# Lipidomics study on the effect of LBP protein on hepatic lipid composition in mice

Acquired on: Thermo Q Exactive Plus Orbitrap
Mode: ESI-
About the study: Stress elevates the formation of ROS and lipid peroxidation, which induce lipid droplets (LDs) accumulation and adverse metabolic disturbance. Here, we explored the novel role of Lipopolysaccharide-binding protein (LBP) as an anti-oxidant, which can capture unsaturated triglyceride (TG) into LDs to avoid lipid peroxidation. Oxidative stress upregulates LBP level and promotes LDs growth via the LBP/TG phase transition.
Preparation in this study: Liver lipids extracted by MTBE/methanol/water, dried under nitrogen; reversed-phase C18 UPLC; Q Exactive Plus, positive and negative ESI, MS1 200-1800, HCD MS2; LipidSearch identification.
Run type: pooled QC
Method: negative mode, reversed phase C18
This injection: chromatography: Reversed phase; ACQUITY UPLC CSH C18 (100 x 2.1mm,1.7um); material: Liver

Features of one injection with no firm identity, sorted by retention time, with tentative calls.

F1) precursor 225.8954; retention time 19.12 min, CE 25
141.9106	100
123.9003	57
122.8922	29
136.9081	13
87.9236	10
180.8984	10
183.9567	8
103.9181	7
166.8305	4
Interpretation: Likely inorganic or metal-containing ion.

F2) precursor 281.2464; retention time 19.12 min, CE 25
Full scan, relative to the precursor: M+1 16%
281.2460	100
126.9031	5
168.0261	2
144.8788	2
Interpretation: Tentative composition C18H33O2-. This scan alone may not settle the call.

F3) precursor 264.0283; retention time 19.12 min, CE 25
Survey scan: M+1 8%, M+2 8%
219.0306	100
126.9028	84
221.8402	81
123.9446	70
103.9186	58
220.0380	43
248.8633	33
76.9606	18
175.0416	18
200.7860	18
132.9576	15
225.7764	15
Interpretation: Likely inorganic or metal-containing ion.

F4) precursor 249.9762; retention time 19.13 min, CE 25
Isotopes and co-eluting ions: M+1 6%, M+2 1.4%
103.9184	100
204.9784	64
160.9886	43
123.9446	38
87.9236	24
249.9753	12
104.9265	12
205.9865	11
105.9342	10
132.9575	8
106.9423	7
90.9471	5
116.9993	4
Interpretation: Likely inorganic or metal-containing ion.

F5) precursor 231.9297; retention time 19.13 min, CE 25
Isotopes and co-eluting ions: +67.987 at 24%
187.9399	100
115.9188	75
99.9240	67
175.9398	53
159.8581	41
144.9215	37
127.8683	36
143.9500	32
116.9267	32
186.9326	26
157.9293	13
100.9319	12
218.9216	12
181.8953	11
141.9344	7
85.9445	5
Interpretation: Likely inorganic or metal-containing ion.

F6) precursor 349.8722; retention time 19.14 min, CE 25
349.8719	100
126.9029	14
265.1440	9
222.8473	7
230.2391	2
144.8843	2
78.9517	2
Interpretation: Likely inorganic or metal-containing ion.

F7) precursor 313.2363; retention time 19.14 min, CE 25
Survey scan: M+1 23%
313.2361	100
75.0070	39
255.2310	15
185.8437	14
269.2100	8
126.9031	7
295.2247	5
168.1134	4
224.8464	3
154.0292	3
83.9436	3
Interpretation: Neutral losses: H2O to 295.2247. Tentative composition C18H33O4-. This scan alone may not settle the call.

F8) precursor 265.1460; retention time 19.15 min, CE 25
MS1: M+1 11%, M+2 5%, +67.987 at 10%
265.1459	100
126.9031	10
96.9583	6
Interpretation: Tentative composition C12H25O4S-.

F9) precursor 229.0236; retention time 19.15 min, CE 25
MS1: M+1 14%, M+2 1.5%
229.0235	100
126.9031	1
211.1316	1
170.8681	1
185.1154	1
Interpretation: Likely inorganic or metal-containing ion. This scan alone may not settle the call.

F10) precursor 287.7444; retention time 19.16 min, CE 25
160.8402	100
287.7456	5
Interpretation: Likely inorganic or metal-containing ion.

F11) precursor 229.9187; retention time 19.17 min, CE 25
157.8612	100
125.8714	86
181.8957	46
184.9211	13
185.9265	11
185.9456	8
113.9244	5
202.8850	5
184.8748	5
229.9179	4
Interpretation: Likely inorganic or metal-containing ion. The spectrum may be mixed.

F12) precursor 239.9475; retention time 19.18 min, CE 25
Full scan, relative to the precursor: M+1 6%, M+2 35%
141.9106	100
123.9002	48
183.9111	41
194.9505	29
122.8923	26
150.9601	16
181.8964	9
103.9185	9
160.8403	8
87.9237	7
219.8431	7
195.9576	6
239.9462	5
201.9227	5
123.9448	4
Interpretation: Likely inorganic or metal-containing ion.

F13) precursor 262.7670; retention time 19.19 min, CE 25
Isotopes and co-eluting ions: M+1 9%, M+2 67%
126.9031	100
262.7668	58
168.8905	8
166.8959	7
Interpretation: Likely inorganic or metal-containing ion.

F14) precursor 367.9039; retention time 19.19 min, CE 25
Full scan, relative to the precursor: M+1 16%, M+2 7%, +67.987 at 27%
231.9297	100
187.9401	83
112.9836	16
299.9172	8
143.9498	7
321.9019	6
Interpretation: Likely inorganic or metal-containing ion.

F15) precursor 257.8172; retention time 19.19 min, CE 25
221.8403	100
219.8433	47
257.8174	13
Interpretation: Likely inorganic or metal-containing ion. This scan alone may not settle the call.
